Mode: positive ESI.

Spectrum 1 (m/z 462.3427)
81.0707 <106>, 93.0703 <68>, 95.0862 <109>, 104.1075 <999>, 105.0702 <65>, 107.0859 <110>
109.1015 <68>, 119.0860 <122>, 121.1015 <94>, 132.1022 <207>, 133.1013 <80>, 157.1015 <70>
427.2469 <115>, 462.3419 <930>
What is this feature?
[M+H]+ of C24H47NO7; a weak lead is LDGCC 14:0, CCCCCCCCCCCCCC(=O)OCC(O)COC(OCC[N+](C)(C)C)C(=O)[O-] or something close to it. Eluted at 9.9 min.
Structure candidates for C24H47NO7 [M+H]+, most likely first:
42% LDGCC 14:0, CCCCCCCCCCCCCC(=O)OCC(O)COC(OCC[N+](C)(C)C)C(=O)[O-]
58% none of these
Fragment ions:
81.0707 = C6H9+
93.0703 = C7H9+
95.0862 = C7H11+
104.1075 = C5H14NO+
105.0702 = C8H9+
107.0859 = C8H11+
109.1015 = C8H13+
119.0860 = C9H11+
121.1015 = C9H13+
132.1022 = C6H14NO2+
133.1013 = C10H13+
157.1015 = C12H13+
462.3419 = precursor

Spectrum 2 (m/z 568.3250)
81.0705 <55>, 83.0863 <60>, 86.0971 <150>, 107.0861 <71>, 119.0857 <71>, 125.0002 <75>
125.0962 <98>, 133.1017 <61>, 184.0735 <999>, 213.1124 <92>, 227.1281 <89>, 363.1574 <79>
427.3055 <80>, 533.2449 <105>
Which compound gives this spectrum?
Ion formula probably C26H51NO10P+. Eluted at 9.9 min.
Fragment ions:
81.0705 = C6H9+
83.0863 = C6H11+
86.0971 = C5H12N+
107.0861 = C8H11+
119.0857 = C9H11+
125.0002 = C2H6O4P+
125.0962 = C8H13O+
133.1017 = C10H13+
184.0735 = C5H15NO4P+
213.1124 = C11H17O4+
227.1281 = C12H19O4+
363.1574 = C16H28O7P+
427.3055 = C24H43O6+

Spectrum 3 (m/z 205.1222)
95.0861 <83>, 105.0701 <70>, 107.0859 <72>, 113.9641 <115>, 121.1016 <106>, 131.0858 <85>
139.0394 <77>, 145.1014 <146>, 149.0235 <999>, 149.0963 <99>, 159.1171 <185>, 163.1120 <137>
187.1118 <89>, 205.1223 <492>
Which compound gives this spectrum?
Ion formula C13H17O2+; adduct and structure open. May be an in-source fragment. Eluted at 10.0 min.

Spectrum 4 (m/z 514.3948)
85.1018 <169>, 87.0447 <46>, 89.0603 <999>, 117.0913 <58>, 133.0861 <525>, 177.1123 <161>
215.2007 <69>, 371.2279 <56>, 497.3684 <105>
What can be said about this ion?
[M+NH4]+ of C25H52O9; best candidate, uncertain: CCCCCCCCCOCCOCCOCCOCCOCCOCCOCCOCCO. Eluted at 10.0 min.
Structure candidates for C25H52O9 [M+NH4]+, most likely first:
65% CCCCCCCCCOCCOCCOCCOCCOCCOCCOCCOCCO
35% none of these
Fragment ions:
85.1018 = C6H13+
87.0447 = C4H7O2+
89.0603 = C4H9O2+
117.0913 = C6H13O2+
133.0861 = C6H13O3+
177.1123 = C8H17O4+
215.2007 = C13H27O2+
371.2279 = C16H35O9+
497.3684 = C25H53O9+

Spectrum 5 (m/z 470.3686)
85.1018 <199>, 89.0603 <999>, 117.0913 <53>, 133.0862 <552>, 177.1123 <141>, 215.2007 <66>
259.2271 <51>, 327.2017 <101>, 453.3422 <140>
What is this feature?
[M+NH4]+ of C23H48O8; best candidate, uncertain: CCCCCCCCCOCCOCCOCCOCCOCCOCCOCCO. Likely class: Organooxygen compounds. Eluted at 10.0 min.
Structure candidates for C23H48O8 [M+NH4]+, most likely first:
62% CCCCCCCCCOCCOCCOCCOCCOCCOCCOCCO
38% none of these
Fragment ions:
85.1018 = C6H13+
89.0603 = C4H9O2+
117.0913 = C6H13O2+
133.0862 = C6H13O3+
177.1123 = C8H17O4+
215.2007 = C13H27O2+
327.2017 = C14H31O8+
453.3422 = C23H49O8+

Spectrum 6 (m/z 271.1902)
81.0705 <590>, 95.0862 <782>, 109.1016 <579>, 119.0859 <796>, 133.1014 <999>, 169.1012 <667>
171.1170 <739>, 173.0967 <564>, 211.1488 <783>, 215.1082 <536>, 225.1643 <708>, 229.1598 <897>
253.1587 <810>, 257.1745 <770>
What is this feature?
Likely formula C15H26O4 ([M+H]+, ion C15H27O4+). Eluted at 10.0 min.
Fragment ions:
81.0705 = C6H9+
95.0862 = C7H11+
109.1016 = C8H13+
119.0859 = C9H11+
133.1014 = C10H13+
169.1012 = C13H13+
171.1170 = C13H15+
173.0967 = C12H13O+
257.1745 = C14H25O4+

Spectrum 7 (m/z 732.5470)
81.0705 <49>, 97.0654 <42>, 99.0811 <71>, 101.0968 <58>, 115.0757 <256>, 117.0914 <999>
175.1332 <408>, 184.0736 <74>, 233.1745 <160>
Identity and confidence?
[M+NH4]+ of C36H74O13; best candidate, uncertain: PPG (12), CC(O)COC(C)COC(C)COC(C)COC(C)COC(C)COC(C)COC(C)COC(C)COC(C)COC(C)COC(C)CO. Likely class: Organooxygen compounds. Eluted at 9.9 min.
Structure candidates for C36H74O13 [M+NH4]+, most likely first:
68% PPG (12), CC(O)COC(C)COC(C)COC(C)COC(C)COC(C)COC(C)COC(C)COC(C)COC(C)COC(C)COC(C)CO
5% OCCCOCCCOCCCOCCCOCCCOCCCOCCCOCCCOCCCOCCCOCCCOCCCO
27% none of these
Fragment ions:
81.0705 = C6H9+
97.0654 = C6H9O+
99.0811 = C6H11O+
101.0968 = C6H13O+
115.0757 = C6H11O2+
117.0914 = C6H13O2+
175.1332 = C9H19O3+
233.1745 = C12H25O4+

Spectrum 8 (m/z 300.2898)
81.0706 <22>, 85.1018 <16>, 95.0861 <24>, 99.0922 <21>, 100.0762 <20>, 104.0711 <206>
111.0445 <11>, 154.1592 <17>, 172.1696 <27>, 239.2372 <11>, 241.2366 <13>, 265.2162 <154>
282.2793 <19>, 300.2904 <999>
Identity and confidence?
Likely formula C18H37NO2 ([M+H]+, ion C18H38NO2+). Eluted at 9.9 min.
Fragment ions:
81.0706 = C6H9+
85.1018 = C6H13+
95.0861 = C7H11+
100.0762 = C5H10NO+
104.0711 = C4H10NO2+
154.1592 = C10H20N+
172.1696 = C10H22NO+
239.2372 = C16H31O+
282.2793 = C18H36NO+
300.2904 = precursor

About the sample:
Source given for the study: environmental samples
Instrument: Q Exactive
Preparation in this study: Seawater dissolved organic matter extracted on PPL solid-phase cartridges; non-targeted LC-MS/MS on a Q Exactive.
Extract: PPL solid-phase extraction
Material: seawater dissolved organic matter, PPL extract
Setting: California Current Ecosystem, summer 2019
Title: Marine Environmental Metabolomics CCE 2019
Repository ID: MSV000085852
